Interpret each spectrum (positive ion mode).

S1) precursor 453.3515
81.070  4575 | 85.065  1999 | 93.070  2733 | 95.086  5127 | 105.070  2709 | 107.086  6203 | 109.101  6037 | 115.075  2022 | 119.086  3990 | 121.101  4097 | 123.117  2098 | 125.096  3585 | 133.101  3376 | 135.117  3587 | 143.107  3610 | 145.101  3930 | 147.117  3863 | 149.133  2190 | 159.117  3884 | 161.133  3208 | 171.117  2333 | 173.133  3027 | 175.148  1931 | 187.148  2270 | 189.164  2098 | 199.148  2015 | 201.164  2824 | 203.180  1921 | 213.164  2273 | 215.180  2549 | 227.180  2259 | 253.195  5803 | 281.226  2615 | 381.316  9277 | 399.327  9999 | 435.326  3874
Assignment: Low-mass fragments fit 159.117 C12H15+, 147.117 C11H15+, 145.101 C11H13+, 119.086 C9H11+, 109.101 C8H13+, 107.086 C8H11+, 95.086 C7H11+, 81.070 C6H9+. tR 4.2 min.

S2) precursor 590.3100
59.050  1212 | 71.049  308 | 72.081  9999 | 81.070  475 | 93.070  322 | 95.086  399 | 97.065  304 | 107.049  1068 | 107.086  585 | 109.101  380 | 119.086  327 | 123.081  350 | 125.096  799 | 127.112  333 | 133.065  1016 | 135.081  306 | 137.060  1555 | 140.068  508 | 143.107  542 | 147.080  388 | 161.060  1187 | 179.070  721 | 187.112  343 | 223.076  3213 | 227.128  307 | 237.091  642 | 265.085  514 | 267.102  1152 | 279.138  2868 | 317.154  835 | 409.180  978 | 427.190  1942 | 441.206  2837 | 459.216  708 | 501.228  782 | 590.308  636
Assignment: Ranked ion formulas (unconfirmed): C35H44NO7+, score 0.10. Low-mass fragments fit 107.086 C8H11+, 72.081 C4H10N+, 59.050 C3H7O+. tR 4.0 min.

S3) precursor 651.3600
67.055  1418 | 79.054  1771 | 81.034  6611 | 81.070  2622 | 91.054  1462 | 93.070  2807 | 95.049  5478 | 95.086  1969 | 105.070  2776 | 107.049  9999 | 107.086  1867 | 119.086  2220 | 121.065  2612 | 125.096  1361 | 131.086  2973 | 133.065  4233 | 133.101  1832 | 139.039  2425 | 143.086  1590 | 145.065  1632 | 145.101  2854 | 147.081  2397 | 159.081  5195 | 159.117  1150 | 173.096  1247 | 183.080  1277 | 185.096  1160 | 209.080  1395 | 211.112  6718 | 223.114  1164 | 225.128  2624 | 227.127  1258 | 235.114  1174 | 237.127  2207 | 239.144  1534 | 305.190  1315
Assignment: Ranked ion formulas (unconfirmed): C31H55O14+, score 0.25. Low-mass fragments fit 145.101 C11H13+, 131.086 C10H11+, 119.086 C9H11+, 107.086 C8H11+, 105.070 C8H9+, 95.086 C7H11+, 93.070 C7H9+, 81.070 C6H9+. tR 4.6 min.

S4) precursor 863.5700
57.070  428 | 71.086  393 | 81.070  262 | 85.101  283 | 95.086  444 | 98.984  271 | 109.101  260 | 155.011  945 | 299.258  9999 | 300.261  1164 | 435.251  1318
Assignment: Ion formula probably C50H80NaO10+. Another ion of the same compound would help confirm this. Confidence 0.70. tR 5.0 min.

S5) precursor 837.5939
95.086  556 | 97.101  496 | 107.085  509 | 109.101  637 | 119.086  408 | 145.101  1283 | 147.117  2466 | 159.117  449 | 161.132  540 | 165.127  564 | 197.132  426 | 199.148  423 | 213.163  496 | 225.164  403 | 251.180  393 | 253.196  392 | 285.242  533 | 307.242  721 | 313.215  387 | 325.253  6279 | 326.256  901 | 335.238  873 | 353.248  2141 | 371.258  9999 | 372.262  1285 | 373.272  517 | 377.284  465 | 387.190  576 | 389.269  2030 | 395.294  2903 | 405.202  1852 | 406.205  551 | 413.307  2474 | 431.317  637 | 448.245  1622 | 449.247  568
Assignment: Ion formula probably C51H81O9+. Confidence 0.70. tR 4.8 min.

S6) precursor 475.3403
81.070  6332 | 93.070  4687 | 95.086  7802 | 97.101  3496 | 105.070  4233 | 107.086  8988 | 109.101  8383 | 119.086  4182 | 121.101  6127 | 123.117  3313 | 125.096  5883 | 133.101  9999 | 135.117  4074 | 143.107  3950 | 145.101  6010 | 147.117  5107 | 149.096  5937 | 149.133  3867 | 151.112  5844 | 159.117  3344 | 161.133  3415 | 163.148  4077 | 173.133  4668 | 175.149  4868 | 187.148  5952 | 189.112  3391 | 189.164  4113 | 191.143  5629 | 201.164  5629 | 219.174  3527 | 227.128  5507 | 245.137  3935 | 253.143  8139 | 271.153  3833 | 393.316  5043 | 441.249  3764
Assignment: C27H48NaO5+; most likely C27H48O5 as [M+Na]+. No structure assigned. Another ion of the same compound would help confirm this. Confidence 0.88. tR 4.3 min.

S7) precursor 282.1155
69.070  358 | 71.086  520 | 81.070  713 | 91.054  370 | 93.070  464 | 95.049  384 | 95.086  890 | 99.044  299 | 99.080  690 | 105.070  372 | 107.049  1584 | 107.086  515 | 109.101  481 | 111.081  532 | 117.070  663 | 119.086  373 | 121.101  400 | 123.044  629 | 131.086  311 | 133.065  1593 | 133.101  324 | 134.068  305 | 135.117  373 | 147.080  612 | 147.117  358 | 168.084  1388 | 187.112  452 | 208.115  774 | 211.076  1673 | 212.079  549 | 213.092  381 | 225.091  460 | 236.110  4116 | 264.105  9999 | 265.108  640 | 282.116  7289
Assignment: C14H20NO3S+; most likely C14H19NO3S as [M+H]+. No structure assigned. Confidence 0.80. tR 4.3 min.

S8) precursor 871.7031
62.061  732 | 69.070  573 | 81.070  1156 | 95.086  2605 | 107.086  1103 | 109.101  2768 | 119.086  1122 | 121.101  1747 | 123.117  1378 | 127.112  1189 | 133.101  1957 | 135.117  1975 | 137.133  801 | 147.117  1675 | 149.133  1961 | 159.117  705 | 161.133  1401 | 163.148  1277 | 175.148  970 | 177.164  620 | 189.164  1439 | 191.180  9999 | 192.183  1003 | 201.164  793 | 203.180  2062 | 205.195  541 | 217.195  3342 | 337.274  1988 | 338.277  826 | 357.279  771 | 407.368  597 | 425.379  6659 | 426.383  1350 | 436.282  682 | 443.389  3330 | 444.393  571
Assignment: Low-mass fragments fit 163.148 C12H19+, 161.133 C12H17+, 149.133 C11H17+, 147.117 C11H15+, 123.117 C9H15+, 109.101 C8H13+, 95.086 C7H11+, 81.070 C6H9+. tR 5.0 min.

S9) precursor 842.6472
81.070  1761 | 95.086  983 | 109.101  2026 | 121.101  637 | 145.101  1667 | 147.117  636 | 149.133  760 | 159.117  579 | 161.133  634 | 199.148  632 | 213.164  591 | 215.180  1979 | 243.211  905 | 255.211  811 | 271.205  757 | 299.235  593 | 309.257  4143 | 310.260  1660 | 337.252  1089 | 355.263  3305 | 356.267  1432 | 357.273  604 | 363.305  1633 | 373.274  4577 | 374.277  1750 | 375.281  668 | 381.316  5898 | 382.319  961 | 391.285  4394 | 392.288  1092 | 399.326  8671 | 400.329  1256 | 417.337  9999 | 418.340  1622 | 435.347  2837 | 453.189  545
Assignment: Low-mass fragments fit 161.133 C12H17+, 159.117 C12H15+, 149.133 C11H17+, 147.117 C11H15+, 145.101 C11H13+, 109.101 C8H13+, 95.086 C7H11+, 81.070 C6H9+. tR 4.8 min.

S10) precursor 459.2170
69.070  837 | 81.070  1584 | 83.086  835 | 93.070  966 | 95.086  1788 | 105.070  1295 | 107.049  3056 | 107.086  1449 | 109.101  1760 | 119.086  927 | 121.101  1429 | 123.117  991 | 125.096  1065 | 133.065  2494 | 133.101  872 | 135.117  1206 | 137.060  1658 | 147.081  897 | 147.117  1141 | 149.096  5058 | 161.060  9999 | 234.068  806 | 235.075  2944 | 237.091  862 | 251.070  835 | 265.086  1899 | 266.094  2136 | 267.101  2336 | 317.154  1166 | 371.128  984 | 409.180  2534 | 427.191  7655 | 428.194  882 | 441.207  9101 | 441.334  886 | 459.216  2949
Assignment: Ranked ion formulas (unconfirmed): C29H31O5+, score 0.86. Neutral losses: H2O to 441.207, CH4O to 427.191. Low-mass fragments fit 147.117 C11H15+, 123.117 C9H15+, 109.101 C8H13+, 107.086 C8H11+, 105.070 C8H9+, 95.086 C7H11+, 93.070 C7H9+, 81.070 C6H9+. tR 5.0 min.

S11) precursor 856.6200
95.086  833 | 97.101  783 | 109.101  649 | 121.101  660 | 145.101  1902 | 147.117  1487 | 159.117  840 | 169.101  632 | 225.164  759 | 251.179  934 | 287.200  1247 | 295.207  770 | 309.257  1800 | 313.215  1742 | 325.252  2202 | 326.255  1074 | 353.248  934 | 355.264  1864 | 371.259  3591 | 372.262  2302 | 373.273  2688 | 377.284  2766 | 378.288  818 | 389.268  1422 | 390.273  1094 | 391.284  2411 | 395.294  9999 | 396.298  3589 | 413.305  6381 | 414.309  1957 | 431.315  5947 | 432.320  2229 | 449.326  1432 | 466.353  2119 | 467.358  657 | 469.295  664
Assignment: Low-mass fragments fit 169.101 C13H13+, 159.117 C12H15+, 147.117 C11H15+, 145.101 C11H13+, 109.101 C8H13+, 97.101 C7H13+, 95.086 C7H11+. tR 4.8 min.

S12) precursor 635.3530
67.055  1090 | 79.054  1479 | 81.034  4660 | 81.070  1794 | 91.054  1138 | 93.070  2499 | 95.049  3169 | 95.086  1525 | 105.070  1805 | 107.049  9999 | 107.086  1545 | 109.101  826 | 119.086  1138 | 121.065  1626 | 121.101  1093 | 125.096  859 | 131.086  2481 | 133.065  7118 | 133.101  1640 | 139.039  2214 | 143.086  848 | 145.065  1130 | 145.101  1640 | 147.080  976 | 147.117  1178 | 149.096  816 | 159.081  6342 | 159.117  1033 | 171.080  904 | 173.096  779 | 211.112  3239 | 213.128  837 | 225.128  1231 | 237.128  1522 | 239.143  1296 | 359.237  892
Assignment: Low-mass fragments fit 145.101 C11H13+, 131.086 C10H11+, 107.086 C8H11+, 105.070 C8H9+, 95.086 C7H11+, 93.070 C7H9+, 81.070 C6H9+, 79.054 C6H7+. tR 4.8 min.

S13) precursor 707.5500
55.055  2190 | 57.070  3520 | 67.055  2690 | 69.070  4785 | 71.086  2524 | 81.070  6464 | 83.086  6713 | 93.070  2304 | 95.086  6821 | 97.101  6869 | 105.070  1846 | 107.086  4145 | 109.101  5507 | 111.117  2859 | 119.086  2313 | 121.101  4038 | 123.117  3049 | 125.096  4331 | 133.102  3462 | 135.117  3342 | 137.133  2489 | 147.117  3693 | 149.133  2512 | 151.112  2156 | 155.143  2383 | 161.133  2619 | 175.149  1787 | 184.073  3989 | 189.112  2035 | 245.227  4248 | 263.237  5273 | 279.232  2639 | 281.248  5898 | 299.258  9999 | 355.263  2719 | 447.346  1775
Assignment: Ranked ion formulas (unconfirmed): C42H75O8+, score 0.17. Low-mass fragments fit 147.117 C11H15+, 109.101 C8H13+, 107.086 C8H11+, 97.101 C7H13+, 95.086 C7H11+, 83.086 C6H11+, 81.070 C6H9+, 69.070 C5H9+. tR 5.0 min.

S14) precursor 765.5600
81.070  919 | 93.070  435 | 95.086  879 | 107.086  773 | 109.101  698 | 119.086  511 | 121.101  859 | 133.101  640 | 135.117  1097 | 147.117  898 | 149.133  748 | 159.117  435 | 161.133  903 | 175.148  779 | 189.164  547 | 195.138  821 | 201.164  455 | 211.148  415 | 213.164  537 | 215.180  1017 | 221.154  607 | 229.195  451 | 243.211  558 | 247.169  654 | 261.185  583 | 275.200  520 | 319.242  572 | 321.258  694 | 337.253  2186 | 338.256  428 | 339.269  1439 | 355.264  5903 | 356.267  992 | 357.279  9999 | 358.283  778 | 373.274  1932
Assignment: Fragment formulas: 373.274 C24H37O3+, 357.279 C24H37O2+, 355.264 C24H35O2+, 337.253 C24H33O+. Ion formula probably C48H77O7+. Confidence 0.76. tR 5.0 min.

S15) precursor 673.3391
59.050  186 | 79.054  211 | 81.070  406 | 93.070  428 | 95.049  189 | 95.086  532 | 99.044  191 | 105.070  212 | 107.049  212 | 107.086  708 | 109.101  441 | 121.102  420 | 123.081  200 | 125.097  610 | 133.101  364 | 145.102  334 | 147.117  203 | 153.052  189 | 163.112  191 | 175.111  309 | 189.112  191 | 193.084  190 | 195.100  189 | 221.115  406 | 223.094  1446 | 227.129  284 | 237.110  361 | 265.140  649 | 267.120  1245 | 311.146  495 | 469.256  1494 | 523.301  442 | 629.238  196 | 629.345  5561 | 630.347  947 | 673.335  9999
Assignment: Low-mass fragments fit 145.102 C11H13+, 109.101 C8H13+, 107.086 C8H11+, 95.086 C7H11+, 93.070 C7H9+, 81.070 C6H9+. tR 4.6 min.

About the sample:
Species: Homo sapiens
Mass spectrometer: Q Exactive
Material: feces
Clinical group: healthy
Extract: ethanol-water (9:1)
Method: C18 positive ESI, Q Exactive
Dataset: Amerindians UrbanizationGradient
Accession: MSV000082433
